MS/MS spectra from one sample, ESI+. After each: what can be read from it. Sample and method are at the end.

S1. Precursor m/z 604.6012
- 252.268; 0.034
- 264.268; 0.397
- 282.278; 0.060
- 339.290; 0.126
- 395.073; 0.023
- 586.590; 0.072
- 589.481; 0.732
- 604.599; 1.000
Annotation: Ion formula probably C40H78NO2+. Observed at 507 s.

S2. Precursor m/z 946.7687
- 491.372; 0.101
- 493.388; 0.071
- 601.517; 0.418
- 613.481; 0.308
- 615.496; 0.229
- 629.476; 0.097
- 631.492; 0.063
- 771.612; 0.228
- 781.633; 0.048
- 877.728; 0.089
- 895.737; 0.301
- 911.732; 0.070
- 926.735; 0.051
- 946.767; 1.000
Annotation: Ion formula probably C57H104NO9+. Observed at 511 s.
Peak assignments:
  946.767 C57H104NO9+ (precursor)
  911.732 C57H99O8+ loss of H2O + NH3
  771.612 C48H83O7+
  631.492 C39H67O6+
  629.476 C39H65O6+
  615.496 C39H67O5+
  613.481 C39H65O5+
  601.517 C39H69O4+
  493.388 C30H53O5+
  491.372 C30H51O5+

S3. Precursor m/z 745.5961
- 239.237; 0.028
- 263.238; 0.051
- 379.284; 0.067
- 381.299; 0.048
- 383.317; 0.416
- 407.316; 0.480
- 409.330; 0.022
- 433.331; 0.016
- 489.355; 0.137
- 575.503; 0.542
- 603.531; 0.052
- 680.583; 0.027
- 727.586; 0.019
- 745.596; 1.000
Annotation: Tentative formulas, best first: C46H81O7+ (score 0.88, explains 94%); C41H81N2O9+ (score 0.12, explains 100%). Top candidate: [M+H]+ of C46H80O7. If C46H81O7+: fragments: 603.531 C39H71O4+, 575.503 C37H67O4+, 489.355 C30H49O5+, 409.330 C25H45O4+, 407.316 C25H43O4+, 383.317 C23H43O4+, 381.299 C23H41O4+, 379.284 C23H39O4+, 263.238 C18H31O+, 239.237 C16H31O+. Observed at 508 s.

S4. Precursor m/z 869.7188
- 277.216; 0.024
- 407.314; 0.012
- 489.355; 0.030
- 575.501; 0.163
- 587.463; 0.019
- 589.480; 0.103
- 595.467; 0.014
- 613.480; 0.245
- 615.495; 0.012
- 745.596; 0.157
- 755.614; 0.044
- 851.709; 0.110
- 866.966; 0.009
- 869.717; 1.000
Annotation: C55H97O7+; most likely C55H96O7 as [M+H]+. No structure assigned. Observed at 508 s.
Peak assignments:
  869.717 C55H97O7+ (precursor)
  851.709 C55H95O6+ loss of H2O
  755.614 C48H83O6+
  745.596 C46H81O7+
  615.495 C39H67O5+
  613.480 C39H65O5+
  589.480 C37H65O5+
  587.463 C37H63O5+
  575.501 C37H67O4+
  489.355 C30H49O5+
  407.314 C25H43O4+
  277.216 C18H29O2+

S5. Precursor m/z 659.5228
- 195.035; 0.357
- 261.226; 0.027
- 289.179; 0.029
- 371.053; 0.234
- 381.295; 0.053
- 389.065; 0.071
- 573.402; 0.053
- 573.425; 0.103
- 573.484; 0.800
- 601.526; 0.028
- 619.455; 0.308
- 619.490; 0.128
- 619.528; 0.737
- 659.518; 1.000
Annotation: Ion formula probably C39H72NaO6+. Observed at 505 s.
Peak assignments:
  659.518 C39H72NaO6+ (precursor)
  381.295 C21H42NaO4+

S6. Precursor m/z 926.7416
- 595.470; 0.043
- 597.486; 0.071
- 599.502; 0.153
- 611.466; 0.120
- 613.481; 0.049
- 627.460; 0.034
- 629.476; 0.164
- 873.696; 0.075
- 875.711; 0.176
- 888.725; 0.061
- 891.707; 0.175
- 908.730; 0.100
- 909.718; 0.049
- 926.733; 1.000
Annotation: Neutral losses: NH3 to 909.718, H2O to 908.730, H2O + NH3 to 891.707. Observed at 510 s.

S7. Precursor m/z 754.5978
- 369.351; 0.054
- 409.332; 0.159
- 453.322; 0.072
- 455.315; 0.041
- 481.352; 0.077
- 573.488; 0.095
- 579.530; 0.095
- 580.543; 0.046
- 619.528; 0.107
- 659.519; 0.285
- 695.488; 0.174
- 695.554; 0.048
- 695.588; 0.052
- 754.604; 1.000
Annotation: Ion formula probably C47H80NO6+. This scan alone may not settle the call. Observed at 505 s.
Peak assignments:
  754.604 C47H80NO6+ (precursor)
  573.488 C37H65O4+
  481.352 C28H49O6+
  455.315 C29H43O4+
  453.322 C26H45O6+
  409.332 C25H45O4+
  369.351 C27H45+

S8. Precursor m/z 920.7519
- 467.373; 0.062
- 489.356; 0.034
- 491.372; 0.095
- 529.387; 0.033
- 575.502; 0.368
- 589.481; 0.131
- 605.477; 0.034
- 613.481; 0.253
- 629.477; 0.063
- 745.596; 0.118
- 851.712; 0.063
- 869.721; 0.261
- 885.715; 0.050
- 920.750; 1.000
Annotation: Ion formula probably C55H102NO9+. Observed at 509 s.
Peak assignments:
  920.750 C55H102NO9+ (precursor)
  885.715 C55H97O8+ loss of H2O + NH3
  745.596 C46H81O7+
  605.477 C37H65O6+
  589.481 C37H65O5+
  575.502 C37H67O4+
  491.372 C30H51O5+
  489.356 C30H49O5+
  467.373 C28H51O5+

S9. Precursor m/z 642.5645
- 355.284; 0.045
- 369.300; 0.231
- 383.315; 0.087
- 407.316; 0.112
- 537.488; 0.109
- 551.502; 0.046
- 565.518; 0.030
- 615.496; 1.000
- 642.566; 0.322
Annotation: Ion formula probably C38H76NO6+. Much of the strong signal is not assigned to this ion. Observed at 512 s.

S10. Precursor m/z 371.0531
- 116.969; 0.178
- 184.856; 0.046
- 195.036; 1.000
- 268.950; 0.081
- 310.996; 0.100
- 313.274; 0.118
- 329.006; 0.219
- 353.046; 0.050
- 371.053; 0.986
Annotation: Reads as metal adduct ion. Observed at 504 s.

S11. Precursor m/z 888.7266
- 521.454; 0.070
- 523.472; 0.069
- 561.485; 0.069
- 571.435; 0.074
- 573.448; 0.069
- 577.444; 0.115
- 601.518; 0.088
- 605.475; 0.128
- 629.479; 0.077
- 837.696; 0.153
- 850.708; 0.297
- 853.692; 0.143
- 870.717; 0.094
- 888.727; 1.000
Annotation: Neutral losses: H2O to 870.717, H2O + NH3 to 853.692. Observed at 510 s.

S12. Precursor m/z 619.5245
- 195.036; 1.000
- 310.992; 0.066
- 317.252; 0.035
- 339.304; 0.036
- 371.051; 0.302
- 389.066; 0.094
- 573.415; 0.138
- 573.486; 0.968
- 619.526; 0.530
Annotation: Ion formula probably C37H72NaO5+. This scan alone may not settle the call. Observed at 505 s.

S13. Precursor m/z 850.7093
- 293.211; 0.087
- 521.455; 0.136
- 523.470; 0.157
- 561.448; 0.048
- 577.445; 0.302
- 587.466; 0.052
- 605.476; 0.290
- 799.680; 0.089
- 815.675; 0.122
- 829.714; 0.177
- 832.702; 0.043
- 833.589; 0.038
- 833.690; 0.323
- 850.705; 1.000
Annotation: Neutral losses: NH3 to 833.690, H2O to 832.702, H2O + NH3 to 815.675. Observed at 510 s.

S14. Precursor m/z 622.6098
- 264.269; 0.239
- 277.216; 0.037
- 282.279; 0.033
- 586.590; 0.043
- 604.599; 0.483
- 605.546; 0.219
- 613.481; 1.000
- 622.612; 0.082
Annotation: Ion formula probably C40H80NO3+. Much of the strong signal is not assigned to this ion. Observed at 507 s.

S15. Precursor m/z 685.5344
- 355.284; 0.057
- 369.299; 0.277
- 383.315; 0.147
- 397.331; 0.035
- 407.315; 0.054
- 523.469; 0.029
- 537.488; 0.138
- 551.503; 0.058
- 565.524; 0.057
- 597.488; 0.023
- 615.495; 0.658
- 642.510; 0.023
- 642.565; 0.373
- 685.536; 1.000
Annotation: C41H74NaO6+; most likely C41H74O6 as [M+Na]+. No structure assigned. This scan alone may not settle the call. Observed at 512 s.
Peak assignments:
  685.536 C41H74NaO6+ (precursor)
  565.524 C36H69O4+

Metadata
Source: Rattus norvegicus
Preparation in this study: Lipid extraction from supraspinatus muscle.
Health: rotator cuff tear
Time: 60 days after surgery
Setting: left shoulder
Material: supraspinatus muscle
Study: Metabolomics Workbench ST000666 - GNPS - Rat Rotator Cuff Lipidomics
